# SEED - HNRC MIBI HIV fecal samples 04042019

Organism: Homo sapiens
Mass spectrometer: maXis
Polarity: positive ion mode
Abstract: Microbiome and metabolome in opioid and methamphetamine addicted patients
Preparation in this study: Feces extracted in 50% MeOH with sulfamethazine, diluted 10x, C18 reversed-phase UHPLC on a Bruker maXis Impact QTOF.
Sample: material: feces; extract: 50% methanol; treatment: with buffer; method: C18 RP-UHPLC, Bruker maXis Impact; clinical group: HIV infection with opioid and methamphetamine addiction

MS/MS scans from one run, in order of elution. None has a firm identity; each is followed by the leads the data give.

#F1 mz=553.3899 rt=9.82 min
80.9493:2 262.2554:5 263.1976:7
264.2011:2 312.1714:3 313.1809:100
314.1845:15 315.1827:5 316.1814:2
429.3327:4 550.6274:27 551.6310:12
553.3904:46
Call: Tentative composition C30H58NaO5S+.
Annotated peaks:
553.3904: precursor
313.1809: C15H30NaO3S+
263.1976: C15H28NaO2+
Structure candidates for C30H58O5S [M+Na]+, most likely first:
Didodecyl 3,3'-sulphinylbispropionate, CCCCCCCCCCCCOC(=O)CC[S+]([O-])CCC(=O)OCCCCCCCCCCCC (0.37)
none of these (0.63)

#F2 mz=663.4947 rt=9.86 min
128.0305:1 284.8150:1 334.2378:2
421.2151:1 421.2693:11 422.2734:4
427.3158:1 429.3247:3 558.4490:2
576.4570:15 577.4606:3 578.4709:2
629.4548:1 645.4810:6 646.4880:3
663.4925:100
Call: The ion is C36H68N2NaO7+.
Annotated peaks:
663.4925: precursor
646.4880: C36H67N2NaO6+•
645.4810: C36H66N2NaO6+ (loss of H2O)
558.4490: C33H61NNaO4+
421.2693: C21H38N2NaO5+
334.2378: C20H32NO3+

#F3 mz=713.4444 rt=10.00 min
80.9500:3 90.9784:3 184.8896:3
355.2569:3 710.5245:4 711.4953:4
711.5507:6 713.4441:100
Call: The ion is C36H66NaO12+. This ion alone may not settle the call.

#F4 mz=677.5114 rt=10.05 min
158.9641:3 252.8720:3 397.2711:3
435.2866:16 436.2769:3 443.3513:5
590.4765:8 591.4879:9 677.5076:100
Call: Tentative composition C37H70N2NaO7+. This scan alone may not settle the call.

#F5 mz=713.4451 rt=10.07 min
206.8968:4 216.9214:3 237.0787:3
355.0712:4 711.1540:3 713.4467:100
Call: Tentative composition C36H66NaO12+. This ion alone may not settle the call.

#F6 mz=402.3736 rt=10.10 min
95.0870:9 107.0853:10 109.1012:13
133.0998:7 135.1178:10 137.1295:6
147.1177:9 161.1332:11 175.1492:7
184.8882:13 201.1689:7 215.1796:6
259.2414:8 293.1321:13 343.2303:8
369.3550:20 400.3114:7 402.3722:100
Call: Tentative composition C27H48NO+.

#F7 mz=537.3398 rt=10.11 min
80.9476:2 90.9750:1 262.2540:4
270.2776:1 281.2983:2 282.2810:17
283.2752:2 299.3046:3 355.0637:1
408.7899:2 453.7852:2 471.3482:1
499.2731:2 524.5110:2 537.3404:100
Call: Tentative composition C28H50NaO8+. This ion alone may not settle the call.

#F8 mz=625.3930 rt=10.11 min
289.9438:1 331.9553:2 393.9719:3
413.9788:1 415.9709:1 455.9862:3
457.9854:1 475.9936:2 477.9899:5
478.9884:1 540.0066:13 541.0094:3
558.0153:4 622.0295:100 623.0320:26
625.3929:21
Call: Tentative composition C34H57O10+. This spectrum alone may not be enough to confirm it. Some main peaks are unassigned, so the spectrum may be mixed.

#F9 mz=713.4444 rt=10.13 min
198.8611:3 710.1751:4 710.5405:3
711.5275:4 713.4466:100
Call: Tentative composition C36H66NaO12+. This ion alone may not settle the call.

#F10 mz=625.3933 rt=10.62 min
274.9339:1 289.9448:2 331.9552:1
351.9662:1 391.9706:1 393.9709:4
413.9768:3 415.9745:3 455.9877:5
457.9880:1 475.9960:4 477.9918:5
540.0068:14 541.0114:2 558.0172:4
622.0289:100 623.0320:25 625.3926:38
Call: Tentative composition C32H58NaO10+. This ion alone may not settle the call. Some main peaks are unassigned, so the spectrum may be mixed.

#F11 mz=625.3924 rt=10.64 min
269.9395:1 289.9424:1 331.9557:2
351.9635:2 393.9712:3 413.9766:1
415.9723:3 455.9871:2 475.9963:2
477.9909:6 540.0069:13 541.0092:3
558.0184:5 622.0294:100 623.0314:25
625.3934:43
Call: Tentative composition C32H58NaO10+. This ion alone may not settle the call. Some main peaks are unassigned, so the spectrum may be mixed.

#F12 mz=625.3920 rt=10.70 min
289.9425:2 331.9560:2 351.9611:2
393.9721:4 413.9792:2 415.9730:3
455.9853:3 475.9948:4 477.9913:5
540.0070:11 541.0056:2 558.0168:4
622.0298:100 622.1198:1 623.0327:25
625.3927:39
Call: Tentative composition C34H57O10+. This spectrum alone may not be enough to confirm it. Some main peaks are unassigned, so the spectrum may be mixed.

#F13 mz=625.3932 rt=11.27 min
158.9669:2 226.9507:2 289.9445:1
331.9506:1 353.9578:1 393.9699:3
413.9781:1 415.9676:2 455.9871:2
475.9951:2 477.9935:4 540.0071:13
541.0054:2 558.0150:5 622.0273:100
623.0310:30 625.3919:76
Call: Tentative composition C32H58NaO10+. This ion alone may not settle the call. Some main peaks are unassigned, so the spectrum may be mixed.

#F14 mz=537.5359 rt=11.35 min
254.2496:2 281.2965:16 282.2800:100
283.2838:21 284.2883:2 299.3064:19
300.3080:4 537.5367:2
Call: Tentatively N-[2-(hexadecanoylamino)ethyl]hexadecanamide, CCCCCCCCCCCCCCCC(=O)NCCNC(=O)CCCCCCCCCCCCCCC or a related isomer (C34H68N2O2, [M+H]+).
Annotated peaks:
537.5367: precursor
299.3064: C18H39N2O+
282.2800: C18H36NO+
281.2965: C18H37N2+
Structure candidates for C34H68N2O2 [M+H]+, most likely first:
N-[2-(hexadecanoylamino)ethyl]hexadecanamide, CCCCCCCCCCCCCCCC(=O)NCCNC(=O)CCCCCCCCCCCCCCC (0.68)
none of these (0.32)

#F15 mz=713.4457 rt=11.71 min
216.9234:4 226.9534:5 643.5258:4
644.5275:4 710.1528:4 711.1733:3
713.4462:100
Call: Tentative composition C36H66NaO12+. This ion alone may not settle the call.

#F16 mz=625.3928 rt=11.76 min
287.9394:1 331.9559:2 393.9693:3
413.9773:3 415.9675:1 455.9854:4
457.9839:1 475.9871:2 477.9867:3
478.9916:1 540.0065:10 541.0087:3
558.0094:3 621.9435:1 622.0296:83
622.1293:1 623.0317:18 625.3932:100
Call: The ion is C32H58NaO10+. This ion alone may not settle the call. Some main peaks are unassigned, so the spectrum may be mixed.

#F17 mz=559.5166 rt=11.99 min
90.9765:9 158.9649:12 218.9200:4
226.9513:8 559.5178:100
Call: Likely inorganic or metal-containing ion.

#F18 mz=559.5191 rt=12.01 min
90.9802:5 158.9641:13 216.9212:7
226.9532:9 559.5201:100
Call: Likely inorganic or metal-containing ion.

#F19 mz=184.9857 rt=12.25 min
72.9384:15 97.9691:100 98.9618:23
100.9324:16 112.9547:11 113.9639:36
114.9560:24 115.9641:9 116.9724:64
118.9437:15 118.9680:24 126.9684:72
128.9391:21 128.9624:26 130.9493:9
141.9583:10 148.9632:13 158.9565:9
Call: Likely inorganic or metal-containing ion.

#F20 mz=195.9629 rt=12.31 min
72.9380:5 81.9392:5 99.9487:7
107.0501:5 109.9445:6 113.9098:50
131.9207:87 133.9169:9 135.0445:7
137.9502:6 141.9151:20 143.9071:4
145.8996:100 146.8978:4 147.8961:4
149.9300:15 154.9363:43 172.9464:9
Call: Likely inorganic or metal-containing ion.

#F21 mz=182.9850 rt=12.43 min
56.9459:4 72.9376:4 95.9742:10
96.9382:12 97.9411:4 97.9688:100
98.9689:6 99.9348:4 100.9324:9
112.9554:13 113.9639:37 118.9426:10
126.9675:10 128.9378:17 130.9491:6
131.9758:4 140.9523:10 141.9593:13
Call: Likely inorganic or metal-containing ion.

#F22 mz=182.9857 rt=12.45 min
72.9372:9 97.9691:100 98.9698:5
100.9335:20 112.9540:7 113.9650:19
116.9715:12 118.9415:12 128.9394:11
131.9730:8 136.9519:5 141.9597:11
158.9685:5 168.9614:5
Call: Likely inorganic or metal-containing ion.
